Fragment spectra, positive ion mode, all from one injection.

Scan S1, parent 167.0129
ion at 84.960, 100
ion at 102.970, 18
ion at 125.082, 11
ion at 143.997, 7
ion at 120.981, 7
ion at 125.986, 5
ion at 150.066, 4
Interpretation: Likely inorganic or metal-containing ion. Confidence 0.80. It comes off at 7.5 min.

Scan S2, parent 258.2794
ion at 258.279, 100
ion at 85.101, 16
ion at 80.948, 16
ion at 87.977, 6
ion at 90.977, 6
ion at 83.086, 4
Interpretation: Ion formula C16H36NO+; adduct and structure open. This scan alone may not settle the call. It comes off at 6.4 min.

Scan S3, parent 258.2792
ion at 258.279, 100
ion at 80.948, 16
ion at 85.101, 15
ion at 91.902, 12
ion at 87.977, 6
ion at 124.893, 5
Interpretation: Ion formula probably C16H36NO+. It comes off at 7.3 min.

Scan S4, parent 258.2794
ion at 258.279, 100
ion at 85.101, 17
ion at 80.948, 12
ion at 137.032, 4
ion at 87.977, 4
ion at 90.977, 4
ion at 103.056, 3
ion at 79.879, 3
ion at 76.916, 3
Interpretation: Ion formula C16H36NO+; adduct and structure open. This scan alone may not settle the call. It comes off at 6.1 min.

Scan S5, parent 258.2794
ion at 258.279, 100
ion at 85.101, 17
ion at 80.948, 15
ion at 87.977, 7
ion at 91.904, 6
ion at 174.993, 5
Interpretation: Ion formula C16H36NO+; adduct and structure open. It comes off at 7.5 min.

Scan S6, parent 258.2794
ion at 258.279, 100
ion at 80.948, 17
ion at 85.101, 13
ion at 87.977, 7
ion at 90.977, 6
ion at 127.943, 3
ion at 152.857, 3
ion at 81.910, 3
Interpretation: Ion formula C16H36NO+; adduct and structure open. This scan alone may not settle the call. It comes off at 6.6 min.

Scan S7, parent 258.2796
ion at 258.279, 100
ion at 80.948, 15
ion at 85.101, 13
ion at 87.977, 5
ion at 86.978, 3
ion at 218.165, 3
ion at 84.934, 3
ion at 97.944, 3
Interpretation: Ion formula C16H36NO+; adduct and structure open. This scan alone may not settle the call. It comes off at 6.3 min.

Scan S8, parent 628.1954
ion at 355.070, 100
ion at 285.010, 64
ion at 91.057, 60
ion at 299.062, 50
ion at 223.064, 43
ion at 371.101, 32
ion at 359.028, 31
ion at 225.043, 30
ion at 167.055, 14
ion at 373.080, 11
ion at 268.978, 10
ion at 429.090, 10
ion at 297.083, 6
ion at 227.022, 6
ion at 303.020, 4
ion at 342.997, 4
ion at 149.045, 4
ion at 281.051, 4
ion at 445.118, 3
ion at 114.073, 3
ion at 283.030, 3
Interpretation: Likely siloxane background ion. Confidence 0.95. It comes off at 8.6 min.

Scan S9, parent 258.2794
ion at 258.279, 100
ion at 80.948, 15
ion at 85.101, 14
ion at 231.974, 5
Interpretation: Ion formula probably C16H36NO+. It comes off at 7.8 min.

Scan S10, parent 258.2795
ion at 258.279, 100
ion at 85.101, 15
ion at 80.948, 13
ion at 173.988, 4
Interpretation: Ion formula C16H36NO+; adduct and structure open. It comes off at 5.9 min.

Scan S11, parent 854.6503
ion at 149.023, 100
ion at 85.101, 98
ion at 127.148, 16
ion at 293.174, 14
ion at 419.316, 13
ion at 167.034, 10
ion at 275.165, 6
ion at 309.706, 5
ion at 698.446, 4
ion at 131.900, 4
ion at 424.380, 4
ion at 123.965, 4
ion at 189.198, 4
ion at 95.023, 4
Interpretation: By mass alone: 127.148 C9H19+, 85.101 C6H13+. It comes off at 9.5 min.

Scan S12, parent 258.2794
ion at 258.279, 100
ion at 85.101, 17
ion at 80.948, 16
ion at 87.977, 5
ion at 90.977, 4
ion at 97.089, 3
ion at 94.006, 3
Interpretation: Ion formula probably C16H36NO+. This scan alone may not settle the call. It comes off at 6.2 min.

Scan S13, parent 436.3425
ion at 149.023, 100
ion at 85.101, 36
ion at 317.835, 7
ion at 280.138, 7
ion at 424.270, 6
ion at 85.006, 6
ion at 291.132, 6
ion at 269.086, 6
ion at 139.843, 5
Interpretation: [M+NH4]+ of C26H42O4; a weak lead is Diisononyl phthalate, CC(C)CCCCCCOC(=O)c1ccccc1C(=O)OCCCCCCC(C)C or something close to it. Confidence 0.53. It comes off at 8.9 min.
Annotated peaks: 85.101: C6H13+; 149.023: C8H5O3+
Ranked candidates for C26H42O4 [M+NH4]+: Diisononyl phthalate, CC(C)CCCCCCOC(=O)c1ccccc1C(=O)OCCCCCCC(C)C (0.47); Dinonyl phthalate, CCCCCCCCCOC(=O)c1ccccc1C(=O)OCCCCCCCCC (0.04); none of these (0.49)

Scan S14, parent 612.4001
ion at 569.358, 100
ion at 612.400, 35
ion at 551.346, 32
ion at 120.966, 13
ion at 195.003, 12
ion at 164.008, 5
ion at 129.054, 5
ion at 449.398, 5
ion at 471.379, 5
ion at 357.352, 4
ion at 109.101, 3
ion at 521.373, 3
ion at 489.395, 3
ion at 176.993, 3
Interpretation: Likely the lipid LPE 26:2 (C31H60NO7P, [M+Na]+). Confidence 0.76. It comes off at 8.2 min.
Annotated peaks: 129.054: C6H9O3+; 164.008: C2H8NNaO4P+; 195.003: C3H9NaO6P+; 357.352: C26H45+; 471.379: C29H52NaO3+ loss of C2H8NO4P; 551.346: C29H53NaO6P+ loss of C2H7NO; 569.358: C29H55NaO7P+ loss of C2H5N; 612.400: C31H60NNaO7P+ precursor

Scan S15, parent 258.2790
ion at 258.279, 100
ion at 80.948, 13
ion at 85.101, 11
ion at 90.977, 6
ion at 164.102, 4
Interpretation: Ion formula probably C16H36NO+. It comes off at 7.1 min.

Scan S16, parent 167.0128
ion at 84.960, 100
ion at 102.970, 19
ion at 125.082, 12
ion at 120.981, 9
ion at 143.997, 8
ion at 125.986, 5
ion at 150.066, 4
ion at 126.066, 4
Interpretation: Likely inorganic or metal-containing ion. Confidence 0.80. It comes off at 7.6 min.

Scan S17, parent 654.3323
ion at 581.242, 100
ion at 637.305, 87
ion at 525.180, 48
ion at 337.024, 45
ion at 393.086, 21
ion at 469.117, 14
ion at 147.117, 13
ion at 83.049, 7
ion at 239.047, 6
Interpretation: Tentatively CC(C)(C)c1ccc(OP2(=O)OCC3(CO2)COP(=O)(Oc2ccc(C(C)(C)C)cc2C(C)(C)C)OC3)c(C(C)(C)C)c1 (C33H50O8P2, [M+NH4]+). Likely class: Organic phosphoric acids and derivatives. Confidence 0.66. It comes off at 7.3 min.
Annotated peaks: 83.049: C5H7O+; 147.117: C11H15+; 239.047: C11H12O4P+; 337.024: C11H15O8P2+; 393.086: C15H23O8P2+; 469.117: C21H27O8P2+ loss of C12H27N; 525.180: C25H35O8P2+ loss of C8H19N; 581.242: C29H43O8P2+ loss of C4H11N; 637.305: C33H51O8P2+ loss of NH3
Ranked candidates for C33H50O8P2 [M+NH4]+: CC(C)(C)c1ccc(OP2(=O)OCC3(CO2)COP(=O)(Oc2ccc(C(C)(C)C)cc2C(C)(C)C)OC3)c(C(C)(C)C)c1 (0.66); none of these (0.34)

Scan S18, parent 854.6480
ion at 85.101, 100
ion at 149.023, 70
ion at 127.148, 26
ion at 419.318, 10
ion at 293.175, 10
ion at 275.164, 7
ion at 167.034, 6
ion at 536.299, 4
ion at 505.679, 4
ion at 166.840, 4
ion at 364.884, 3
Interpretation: By mass alone: 127.148 C9H19+, 85.101 C6H13+. It comes off at 9.6 min.

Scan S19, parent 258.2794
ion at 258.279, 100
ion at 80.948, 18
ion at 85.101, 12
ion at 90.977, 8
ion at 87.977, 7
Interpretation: Ion formula C16H36NO+; adduct and structure open. This scan alone may not settle the call. It comes off at 7.0 min.

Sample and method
Organism or sample type: Tunicata
Instrument: 6545 Q-TOF LC/MS
Preparation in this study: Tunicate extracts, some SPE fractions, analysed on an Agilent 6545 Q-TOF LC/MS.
Method: Agilent 6545 Q-TOF LC/MS
Material: tunicate
Project: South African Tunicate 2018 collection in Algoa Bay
